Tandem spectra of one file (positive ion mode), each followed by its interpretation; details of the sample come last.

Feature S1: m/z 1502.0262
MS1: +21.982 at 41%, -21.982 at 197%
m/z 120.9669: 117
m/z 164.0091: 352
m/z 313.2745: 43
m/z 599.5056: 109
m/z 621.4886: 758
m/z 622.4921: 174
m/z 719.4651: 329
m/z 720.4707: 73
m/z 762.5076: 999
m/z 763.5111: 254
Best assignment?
The ion is C82H148N2NaO16P2+. Another ion of the same compound would help confirm this. Much of the strong signal is not assigned to this ion. It comes off at 9.4 min. CE 25.

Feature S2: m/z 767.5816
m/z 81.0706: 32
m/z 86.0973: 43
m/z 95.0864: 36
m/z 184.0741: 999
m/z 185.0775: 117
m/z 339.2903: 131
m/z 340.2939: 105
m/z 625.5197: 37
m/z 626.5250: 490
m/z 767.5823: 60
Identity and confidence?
Ion formula probably C44H81NO7P+. What was isolated is the M+1 isotope of that ion. (p = 0.88) The spectrum may be mixed. It comes off at 9.6 min. CE 25.

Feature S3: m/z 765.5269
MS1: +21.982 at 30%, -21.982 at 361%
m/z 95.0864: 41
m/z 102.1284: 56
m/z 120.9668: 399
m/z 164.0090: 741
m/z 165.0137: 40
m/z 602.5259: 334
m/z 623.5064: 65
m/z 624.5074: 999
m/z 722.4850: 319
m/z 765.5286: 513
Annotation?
Ion formula probably C43H75NO8P+. What was isolated is the M+1 isotope of that ion. It comes off at 9.6 min. CE 25.

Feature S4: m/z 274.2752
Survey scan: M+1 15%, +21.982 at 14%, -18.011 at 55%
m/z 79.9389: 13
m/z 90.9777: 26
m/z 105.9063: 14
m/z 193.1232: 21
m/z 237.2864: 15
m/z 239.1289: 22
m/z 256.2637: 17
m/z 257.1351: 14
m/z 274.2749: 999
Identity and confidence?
Ion formula probably C16H36NO2+. It comes off at 9.8 min. CE 25.

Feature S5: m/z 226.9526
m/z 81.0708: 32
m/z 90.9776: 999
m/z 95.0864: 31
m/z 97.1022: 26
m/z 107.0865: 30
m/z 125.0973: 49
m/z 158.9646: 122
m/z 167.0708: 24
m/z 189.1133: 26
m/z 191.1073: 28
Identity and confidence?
Likely salt cluster ion: C3HO4F3Na3+. (p = 0.97). It comes off at 9.7 min. CE 25.

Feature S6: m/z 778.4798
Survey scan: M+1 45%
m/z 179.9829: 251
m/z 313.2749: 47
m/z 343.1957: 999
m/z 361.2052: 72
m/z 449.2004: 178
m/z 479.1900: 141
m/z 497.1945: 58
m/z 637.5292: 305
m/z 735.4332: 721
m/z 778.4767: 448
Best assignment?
Ion formula probably C41H74KNO8P+. Another ion of the same compound would help confirm this. It comes off at 9.4 min. CE 25.

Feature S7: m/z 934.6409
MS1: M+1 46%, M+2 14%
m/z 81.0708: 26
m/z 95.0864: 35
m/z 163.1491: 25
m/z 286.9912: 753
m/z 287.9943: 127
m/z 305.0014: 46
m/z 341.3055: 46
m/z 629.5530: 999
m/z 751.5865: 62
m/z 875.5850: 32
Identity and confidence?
Ion formula probably C49H93NO13P+. The call may need more than this one scan. It comes off at 9.5 min. CE 25.

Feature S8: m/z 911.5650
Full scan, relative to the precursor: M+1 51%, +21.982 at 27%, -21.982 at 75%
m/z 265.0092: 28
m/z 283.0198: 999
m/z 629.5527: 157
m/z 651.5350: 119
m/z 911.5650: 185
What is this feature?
The ion is C47H85NaO13P+. It comes off at 9.5 min. CE 25.

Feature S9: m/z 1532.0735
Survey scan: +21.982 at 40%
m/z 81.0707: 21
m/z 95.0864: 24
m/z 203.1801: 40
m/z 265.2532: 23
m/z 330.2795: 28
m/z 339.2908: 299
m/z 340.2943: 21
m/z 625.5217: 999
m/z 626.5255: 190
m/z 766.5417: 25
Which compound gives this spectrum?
Ion formula probably C86H153N2O16P2+. Another ion of the same compound would help confirm this. Much of the strong signal is not assigned to this ion. It comes off at 9.5 min. CE 25.

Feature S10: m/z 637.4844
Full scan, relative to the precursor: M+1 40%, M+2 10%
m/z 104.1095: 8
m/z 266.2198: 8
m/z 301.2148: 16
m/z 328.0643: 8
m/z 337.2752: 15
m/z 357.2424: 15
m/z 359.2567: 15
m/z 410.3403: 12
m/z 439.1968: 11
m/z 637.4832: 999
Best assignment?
The ion is C39H66NaO5+. This scan alone may not settle the call. It comes off at 9.8 min. CE 25.

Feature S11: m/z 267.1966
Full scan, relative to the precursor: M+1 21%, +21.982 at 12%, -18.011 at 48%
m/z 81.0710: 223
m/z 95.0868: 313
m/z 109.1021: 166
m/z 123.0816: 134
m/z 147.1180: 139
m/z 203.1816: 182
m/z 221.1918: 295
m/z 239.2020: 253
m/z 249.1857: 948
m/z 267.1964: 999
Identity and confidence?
The ion is C16H27O3+. (p = 1.00). It comes off at 9.8 min. CE 25.
Assigned peaks: 81.0710 C6H9+; 95.0868 C7H11+; 109.1021 C8H13+; 123.0816 C8H11O+; 147.1180 C11H15+; 203.1816 C15H23+; 221.1918 C15H25O+; 239.2020 C15H27O2+; 267.1964 precursor

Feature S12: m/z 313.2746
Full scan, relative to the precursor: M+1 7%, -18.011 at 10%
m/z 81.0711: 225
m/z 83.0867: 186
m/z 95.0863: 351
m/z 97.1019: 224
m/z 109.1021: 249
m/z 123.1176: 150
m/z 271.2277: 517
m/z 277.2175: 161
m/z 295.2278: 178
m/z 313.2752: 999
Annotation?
The ion is C19H37O3+. (p = 0.99). It comes off at 9.5 min. CE 25.
Assigned peaks: 81.0711 C6H9+; 83.0867 C6H11+; 95.0863 C7H11+; 97.1019 C7H13+; 109.1021 C8H13+; 123.1176 C9H15+; 313.2752 precursor

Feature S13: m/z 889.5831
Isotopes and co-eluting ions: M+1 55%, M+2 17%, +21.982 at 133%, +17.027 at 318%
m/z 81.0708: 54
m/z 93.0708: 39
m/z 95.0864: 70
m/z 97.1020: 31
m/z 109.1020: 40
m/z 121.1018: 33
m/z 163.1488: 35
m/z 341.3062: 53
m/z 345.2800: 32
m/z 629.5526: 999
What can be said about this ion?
The ion is C47H86O13P+. It comes off at 9.5 min. CE 25.

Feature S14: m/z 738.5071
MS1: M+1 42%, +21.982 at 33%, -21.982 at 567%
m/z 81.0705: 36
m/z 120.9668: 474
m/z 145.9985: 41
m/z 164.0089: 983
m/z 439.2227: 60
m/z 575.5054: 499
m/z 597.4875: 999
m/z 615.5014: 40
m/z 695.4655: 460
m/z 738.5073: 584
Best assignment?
The ion is C39H74NNaO8P+. Class: Glycerophospholipids. (p = 0.95). It comes off at 9.5 min. CE 25.
Assigned peaks: 145.9985 C2H6NNaO3P+; 164.0089 C2H8NNaO4P+; 575.5054 C35H68NaO4+; 615.5014 C37H68NaO5+; 695.4655 C37H69NaO8P+; 738.5073 precursor

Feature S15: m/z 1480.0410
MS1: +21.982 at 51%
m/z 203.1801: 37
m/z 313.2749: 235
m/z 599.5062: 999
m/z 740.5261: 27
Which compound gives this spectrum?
The ion is C82H149N2O16P2+. Another ion of the same compound would help confirm this. Much of the strong signal is not assigned to this ion. It comes off at 9.4 min. CE 25.

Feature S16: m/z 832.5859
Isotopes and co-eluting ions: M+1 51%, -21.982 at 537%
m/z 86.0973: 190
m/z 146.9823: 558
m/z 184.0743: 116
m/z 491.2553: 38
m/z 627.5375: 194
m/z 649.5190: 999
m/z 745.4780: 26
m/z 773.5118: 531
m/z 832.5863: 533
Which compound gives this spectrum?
The ion is C46H84NNaO8P+. It comes off at 9.6 min. CE 25.

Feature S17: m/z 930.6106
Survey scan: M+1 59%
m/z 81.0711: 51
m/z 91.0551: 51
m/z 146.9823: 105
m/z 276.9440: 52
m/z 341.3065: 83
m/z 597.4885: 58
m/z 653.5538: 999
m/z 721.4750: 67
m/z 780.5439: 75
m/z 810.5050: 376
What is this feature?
Ion C49H89NO13P+, likely [M+NH4]+ of C49H85O13P; structure open. (p = 0.78). It comes off at 9.5 min. CE 25.
Assigned peaks: 81.0711 C6H9+; 91.0551 C7H7+; 341.3065 C21H41O3+; 597.4885 C32H70O7P+; 780.5439 C40H79NO11P+

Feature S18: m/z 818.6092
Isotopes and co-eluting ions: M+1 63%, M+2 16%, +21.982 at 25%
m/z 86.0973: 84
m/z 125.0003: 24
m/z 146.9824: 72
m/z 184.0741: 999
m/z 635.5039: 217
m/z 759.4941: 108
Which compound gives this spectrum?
Ion C48H85NO7P+, likely [M+H]+ of C48H84NO7P; structure open. Class: Glycerophospholipids. (p = 0.86). It comes off at 9.5 min. CE 25.
Assigned peaks: 86.0973 C5H12N+; 184.0741 C5H15NO4P+; 635.5039 C35H72O7P+

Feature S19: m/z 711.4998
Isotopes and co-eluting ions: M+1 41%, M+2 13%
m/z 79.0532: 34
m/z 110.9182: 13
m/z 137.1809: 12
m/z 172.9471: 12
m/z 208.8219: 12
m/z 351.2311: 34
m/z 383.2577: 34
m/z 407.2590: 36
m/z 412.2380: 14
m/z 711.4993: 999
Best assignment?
Ion formula probably C45H68NaO5+. It comes off at 9.7 min. CE 25.
Assigned peaks: 351.2311 C22H32NaO2+; 383.2577 C23H36NaO3+; 407.2590 C25H36NaO3+; 711.4993 precursor

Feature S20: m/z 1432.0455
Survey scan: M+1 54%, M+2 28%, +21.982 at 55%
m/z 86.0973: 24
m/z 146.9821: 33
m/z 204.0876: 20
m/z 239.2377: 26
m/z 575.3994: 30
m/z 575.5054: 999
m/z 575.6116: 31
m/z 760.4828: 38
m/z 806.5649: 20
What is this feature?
The ion is C78H149N2O16P2+. Another ion of the same compound would help confirm this. Much of the strong signal is not assigned to this ion. It comes off at 9.6 min. CE 25.

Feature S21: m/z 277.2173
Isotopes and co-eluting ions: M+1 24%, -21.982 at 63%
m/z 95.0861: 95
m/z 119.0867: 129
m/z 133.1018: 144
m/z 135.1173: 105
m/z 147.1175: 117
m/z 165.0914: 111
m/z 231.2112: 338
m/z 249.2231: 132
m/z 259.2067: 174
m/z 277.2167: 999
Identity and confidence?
Losses from the precursor: H2O to 259.2067, CO to 249.2231. Low-mass fragments fit 147.1175 C11H15+, 135.1173 C10H15+, 133.1018 C10H13+, 119.0867 C9H11+, 95.0861 C7H11+. No confident formula. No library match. It comes off at 9.5 min. CE 25.

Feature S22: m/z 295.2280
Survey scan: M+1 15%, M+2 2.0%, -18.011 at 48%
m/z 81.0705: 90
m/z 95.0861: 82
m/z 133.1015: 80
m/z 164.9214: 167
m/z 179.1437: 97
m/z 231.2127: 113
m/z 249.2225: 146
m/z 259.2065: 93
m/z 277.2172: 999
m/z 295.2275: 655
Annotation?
The ion is C18H31O3+. It comes off at 9.7 min. CE 25.

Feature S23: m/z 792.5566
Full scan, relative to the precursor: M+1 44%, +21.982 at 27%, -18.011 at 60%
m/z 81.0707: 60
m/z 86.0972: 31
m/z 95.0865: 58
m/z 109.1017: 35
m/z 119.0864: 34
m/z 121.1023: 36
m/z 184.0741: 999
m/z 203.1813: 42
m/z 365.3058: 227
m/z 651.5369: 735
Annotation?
The ion is C45H79NO8P+. Class: Glycerophospholipids. This scan alone may not settle the call. (p = 0.97). It comes off at 9.6 min. CE 25.
Assigned peaks: 81.0707 C6H9+; 95.0865 C7H11+; 184.0741 C5H15NO4P+; 203.1813 C15H23+

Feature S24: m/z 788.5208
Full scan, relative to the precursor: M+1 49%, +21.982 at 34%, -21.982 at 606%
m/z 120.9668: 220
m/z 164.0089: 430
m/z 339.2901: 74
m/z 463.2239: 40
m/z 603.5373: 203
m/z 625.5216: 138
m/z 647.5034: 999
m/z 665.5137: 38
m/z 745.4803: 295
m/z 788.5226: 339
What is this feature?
Ion formula probably C43H76NNaO8P+. It comes off at 9.4 min. CE 25.

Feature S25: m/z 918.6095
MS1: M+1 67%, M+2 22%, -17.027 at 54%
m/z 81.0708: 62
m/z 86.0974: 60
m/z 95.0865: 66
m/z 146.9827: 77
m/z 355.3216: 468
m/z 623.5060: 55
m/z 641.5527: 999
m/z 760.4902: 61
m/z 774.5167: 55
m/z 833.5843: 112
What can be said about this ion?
The ion is C48H89NO13P+. It comes off at 9.6 min. CE 25.

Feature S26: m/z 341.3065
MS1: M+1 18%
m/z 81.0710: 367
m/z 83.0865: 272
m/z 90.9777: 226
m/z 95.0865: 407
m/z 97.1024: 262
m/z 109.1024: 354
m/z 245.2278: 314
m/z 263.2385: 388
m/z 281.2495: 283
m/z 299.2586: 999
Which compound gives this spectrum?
The ion is C21H41O3+. Possibly formed in the source. (p = 0.99). It comes off at 9.7 min. CE 25.
Assigned peaks: 81.0710 C6H9+; 83.0865 C6H11+; 95.0865 C7H11+; 97.1024 C7H13+; 109.1024 C8H13+; 245.2278 C18H29+; 263.2385 C18H31O+; 281.2495 C18H33O2+

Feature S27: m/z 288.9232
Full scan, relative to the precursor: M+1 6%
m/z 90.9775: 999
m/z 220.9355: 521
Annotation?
Likely inorganic or metal-containing ion. (p = 0.65). It comes off at 9.8 min. CE 25.

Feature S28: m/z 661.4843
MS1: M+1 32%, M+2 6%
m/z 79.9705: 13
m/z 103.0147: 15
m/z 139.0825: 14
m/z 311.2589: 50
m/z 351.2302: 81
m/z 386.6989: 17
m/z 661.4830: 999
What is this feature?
Ion formula probably C41H66NaO5+. Another ion of the same compound would help confirm this. It comes off at 9.7 min. CE 25.

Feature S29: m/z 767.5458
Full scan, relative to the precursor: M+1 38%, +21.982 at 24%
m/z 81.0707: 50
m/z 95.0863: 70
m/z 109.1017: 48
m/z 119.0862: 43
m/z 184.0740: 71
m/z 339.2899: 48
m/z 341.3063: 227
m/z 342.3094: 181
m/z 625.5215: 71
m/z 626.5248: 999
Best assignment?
Ion formula probably C43H77NO8P+. What was isolated is the M+1 isotope of that ion. (p = 0.80). It comes off at 9.7 min. CE 25.

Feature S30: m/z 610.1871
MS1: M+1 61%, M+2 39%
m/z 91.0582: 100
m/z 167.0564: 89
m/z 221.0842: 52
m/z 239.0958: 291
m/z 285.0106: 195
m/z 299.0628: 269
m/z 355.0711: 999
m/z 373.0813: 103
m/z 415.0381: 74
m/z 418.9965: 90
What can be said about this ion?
Likely siloxane background ion. (p = 0.95). It comes off at 9.4 min. CE 25.

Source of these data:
Species: Mus musculus
MS platform: Thermo Q Exactive Plus Orbitrap
Time: 16 weeks
Method: positive mode, reversed phase C18
Genotype: wild type
Material: liver
Treatment: normal diet
Sample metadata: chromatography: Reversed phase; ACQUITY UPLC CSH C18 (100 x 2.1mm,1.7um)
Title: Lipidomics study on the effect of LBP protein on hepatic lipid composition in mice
